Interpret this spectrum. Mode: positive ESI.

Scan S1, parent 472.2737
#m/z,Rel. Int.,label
201.1205,999,C9H17N2O3+
159.0743,133,C6H11N2O3+
202.1241,128,
86.0956,126,C5H12N+
129.0998,87,
110.0690,77,
70.0656,76,
131.0783,43,
136.0761,39,
84.0806,38,
ID: Tentative composition C21H38N5O7+. This spectrum alone may not be enough to confirm it. (p = 0.55). Eluted at 3.1 min.

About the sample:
Sample origin: Mus musculus
Acquired on: impact
Method: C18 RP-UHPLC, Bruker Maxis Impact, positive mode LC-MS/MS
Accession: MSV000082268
